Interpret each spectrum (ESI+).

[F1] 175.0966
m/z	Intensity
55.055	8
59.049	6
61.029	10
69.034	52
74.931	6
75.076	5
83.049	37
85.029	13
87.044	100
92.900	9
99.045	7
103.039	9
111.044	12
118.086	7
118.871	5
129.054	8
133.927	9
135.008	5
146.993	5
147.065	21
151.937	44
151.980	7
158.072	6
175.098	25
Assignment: Best ion formula, uncertain: C8H15O4+. This scan alone may not settle the call. Observed at 4.8 min.
Structure candidates for C8H14O4 [M+H]+, most likely first: Fructone, CCOC(=O)CC1(C)OCCO1: 28%; propyl 1,4-dioxane-2-carboxylate, CCCOC(=O)C1COCCO1: 11%; propan-2-yl 1,4-dioxane-2-carboxylate, CC(C)OC(=O)C1COCCO1: 3%; other: 58%
Peak assignments: 55.055: C4H7+; 59.049: C3H7O+; 61.029: C2H5O2+; 69.034: C4H5O+; 83.049: C5H7O+ (C3H8O3 lost); 85.029: C4H5O2+ (C4H10O2 lost); 87.044: C4H7O2+ (C4H8O2 lost); 99.045: C5H7O2+ (C3H8O2 lost); 103.039: C4H7O3+ (C4H8O lost); 111.044: C6H7O2+ (C2H8O2 lost); 129.054: C6H9O3+ (C2H6O lost); 147.065: C6H11O4+ (C2H4 lost); 175.098: C8H15O4+ precursor

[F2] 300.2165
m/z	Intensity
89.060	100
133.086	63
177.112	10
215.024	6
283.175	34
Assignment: Best ion formula, uncertain: C16H30NO4+. The call may need more than this one scan. Observed at 4.7 min.

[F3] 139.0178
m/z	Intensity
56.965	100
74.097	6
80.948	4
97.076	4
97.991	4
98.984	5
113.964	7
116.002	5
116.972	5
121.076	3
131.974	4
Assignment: Reads as inorganic or metal-containing ion. Observed at 4.8 min.

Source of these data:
MS platform: Q Exactive
This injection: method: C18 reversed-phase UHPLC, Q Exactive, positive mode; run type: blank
Dataset: EMP 500 Metabolomics
Repository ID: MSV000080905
